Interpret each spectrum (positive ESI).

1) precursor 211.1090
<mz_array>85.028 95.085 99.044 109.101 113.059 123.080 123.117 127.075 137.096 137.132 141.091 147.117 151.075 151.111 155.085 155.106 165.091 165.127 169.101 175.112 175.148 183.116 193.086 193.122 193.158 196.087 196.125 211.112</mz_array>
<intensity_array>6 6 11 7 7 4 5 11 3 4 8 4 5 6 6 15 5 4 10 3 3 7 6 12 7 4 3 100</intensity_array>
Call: By mass alone: 169.101 C13H13+, 155.106 C9H15O2+, 155.085 C12H11+, 141.091 C8H13O2+, 127.075 C7H11O2+, 113.059 C6H9O2+, 109.101 C8H13+, 99.044 C5H7O2+. Formula: undetermined. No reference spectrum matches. Eluted at 9.2 min.

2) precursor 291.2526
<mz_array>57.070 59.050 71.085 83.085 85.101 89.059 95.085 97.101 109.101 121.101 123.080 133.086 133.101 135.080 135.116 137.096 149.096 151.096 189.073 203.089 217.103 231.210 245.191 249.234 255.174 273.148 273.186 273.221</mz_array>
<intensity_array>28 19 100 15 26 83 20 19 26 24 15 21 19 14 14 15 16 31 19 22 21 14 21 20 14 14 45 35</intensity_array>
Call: Best ion formula, uncertain: C16H35O4+. Class: Organooxygen compounds. Eluted at 9.4 min.
Candidates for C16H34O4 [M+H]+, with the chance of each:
  2-[2-(2-decoxyethoxy)ethoxy]ethanol, CCCCCCCCCCOCCOCCOCCO (21%)
  2-[2-[2-(3-methylnonoxy)ethoxy]ethoxy]ethanol, CCCCCCC(C)CCOCCOCCOCCO (4%)
  2-[2-[2-(7-methylnonoxy)ethoxy]ethoxy]ethanol, CCC(C)CCCCCCOCCOCCOCCO (4%)
  2-[2-[2-(4-methylnonoxy)ethoxy]ethoxy]ethanol, CCCCCC(C)CCCOCCOCCOCCO (3%)
  something else (68%)

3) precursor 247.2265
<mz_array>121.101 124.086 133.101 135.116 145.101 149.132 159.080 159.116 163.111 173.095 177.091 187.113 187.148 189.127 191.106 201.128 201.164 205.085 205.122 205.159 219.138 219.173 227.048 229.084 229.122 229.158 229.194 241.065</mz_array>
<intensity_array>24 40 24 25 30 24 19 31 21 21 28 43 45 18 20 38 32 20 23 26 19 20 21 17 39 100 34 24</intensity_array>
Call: Best ion formula, uncertain: C14H31O3+. The call may need more than this one scan. Eluted at 9.5 min.

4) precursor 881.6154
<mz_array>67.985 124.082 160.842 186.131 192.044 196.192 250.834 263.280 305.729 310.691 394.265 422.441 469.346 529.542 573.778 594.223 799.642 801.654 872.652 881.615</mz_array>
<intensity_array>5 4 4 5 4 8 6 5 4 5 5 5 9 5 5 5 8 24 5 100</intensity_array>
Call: The ion is C44H90NaO15+. Another ion of the same compound would help confirm this. Eluted at 11.0 min.

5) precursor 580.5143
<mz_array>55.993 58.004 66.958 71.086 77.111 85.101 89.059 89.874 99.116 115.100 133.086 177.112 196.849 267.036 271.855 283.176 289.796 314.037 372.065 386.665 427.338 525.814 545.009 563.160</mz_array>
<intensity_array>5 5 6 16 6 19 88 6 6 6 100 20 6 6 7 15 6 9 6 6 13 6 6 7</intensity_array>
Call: Peaks explained: 283.176 C12H27O7+, 85.101 C6H13+, 71.086 C5H11+. Likely formula C32H66O7 ([M+NH4]+, ion C32H70NO7+). Class: Organooxygen compounds. Eluted at 11.6 min.
Candidates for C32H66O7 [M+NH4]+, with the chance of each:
  CCCCCCCCCCOCCOCCOCCOCCOCCOCCOCCCCCCCCCC (10%)
  CCCCCCCCCCCCCCCCCCCCOCCOCCOCCOCCOCCOCCO (in silico) (10%)
  something else (80%)

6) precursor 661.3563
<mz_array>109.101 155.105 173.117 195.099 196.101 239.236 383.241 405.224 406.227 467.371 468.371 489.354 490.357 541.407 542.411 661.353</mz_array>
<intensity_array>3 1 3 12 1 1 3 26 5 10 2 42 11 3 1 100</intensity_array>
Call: By mass alone: 173.117 C9H17O3+, 109.101 C8H13+. Formula: undetermined. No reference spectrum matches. Eluted at 11.7 min.

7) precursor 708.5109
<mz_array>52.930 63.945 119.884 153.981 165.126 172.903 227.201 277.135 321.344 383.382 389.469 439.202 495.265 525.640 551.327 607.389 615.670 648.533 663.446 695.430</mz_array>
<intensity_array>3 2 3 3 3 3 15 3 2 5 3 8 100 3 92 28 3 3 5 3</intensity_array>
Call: Tentative formulas, best first: C44H71NO4P+ 0.13. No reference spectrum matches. Eluted at 12.0 min.

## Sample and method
Source given for the study: environmental samples
Instrument: LTQ Orbitrap Elite
Sample metadata: method: LC-MS/MS positive mode, LTQ Orbitrap Elite; latitude and longitude as deposited: 32.58 N, 117.13 W; setting: coastal air; site: Imperial Beach; material: aerosol
Title: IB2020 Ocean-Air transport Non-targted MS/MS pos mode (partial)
